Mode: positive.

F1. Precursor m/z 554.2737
70.0646, int 100 [C4H8N+]; 71.0684, int 7; 72.0801, int 10 [C4H10N+]; 84.0438, int 5 [C4H6NO+]; 86.0962, int 39 [C5H12N+]; 116.0712, int 79 [C5H10NO2+]; 117.0743, int 5; 120.0814, int 16 [C8H10N+];
127.0858, int 6; 133.0608, int 5; 136.0762, int 23 [C8H10NO+]; 155.0812, int 6; 183.1505, int 5; 217.1347, int 5; 229.1538, int 5; 230.1145, int 18 [C12H17NNaO2+];
231.1162, int 8; 233.1299, int 5
ID: Tentative composition C29H41NNaO8+. The call may need more than this one scan. Estimated probability 0.53. Observed at 9.6 min.

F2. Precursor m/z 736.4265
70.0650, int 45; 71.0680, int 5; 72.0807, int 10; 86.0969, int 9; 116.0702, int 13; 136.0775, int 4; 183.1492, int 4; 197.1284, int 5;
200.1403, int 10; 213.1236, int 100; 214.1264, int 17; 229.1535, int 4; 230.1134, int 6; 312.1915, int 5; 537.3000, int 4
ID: By mass alone: 116.0702 C5H10NO2+, 86.0969 C5H12N+, 72.0807 C4H10N+, 70.0650 C4H8N+. Often a marker: 70.0650 (proline immonium); isomers are possible. Observed at 9.6 min.

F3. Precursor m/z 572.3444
70.0650, int 100 [C4H8N+]; 72.0802, int 17 [C4H10N+]; 86.0964, int 13 [C5H12N+]; 98.0604, int 12 [C5H8NO+]; 120.0809, int 25 [C8H10N+]; 136.0761, int 6 [C8H10NO+]; 169.1338, int 32 [C9H17N2O+]; 183.1496, int 8 [C10H19N2O+];
197.1292, int 38 [C10H17N2O2+]; 211.1452, int 9 [C11H19N2O2+]; 217.1335, int 10 [C13H17N2O+]; 229.1543, int 10 [C11H21N2O3+]; 245.1298, int 11 [C14H17N2O2+]; 328.2242, int 9 [C16H30N3O4+]; 376.2234, int 7 [C20H30N3O4+]; 473.2757, int 24 [C25H37N4O5+ (C5H9NO lost)];
525.7625, int 6; 572.3449, int 7 [C30H46N5O6+ (precursor)]
ID: Tentatively CC(C)CC(NC(=O)C(Cc1ccccc1)NC(=O)C1CCCN1C(=O)C1CCCN1C(=O)C(N)C(C)C)C(=O)O or a related isomer (C30H45N5O6, [M+H]+). Likely class: Polypeptides. Estimated probability 0.59. Observed at 9.6 min.
Chance of each structure for C30H45N5O6 [M+H]+: CC(C)CC(NC(=O)C(Cc1ccccc1)NC(=O)C1CCCN1C(=O)C1CCCN1C(=O)C(N)C(C)C)C(=O)O 59% | none of these 41%

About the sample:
Sample origin: Pseudomonas aeruginosa
Instrument: timsTOF Pro
Time: grown to OD600 about 2
Medium: LB medium
Method: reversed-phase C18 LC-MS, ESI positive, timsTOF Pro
Extract: methanol
Strain: isolate ESP027
Material: bacterial cell pellet
Study: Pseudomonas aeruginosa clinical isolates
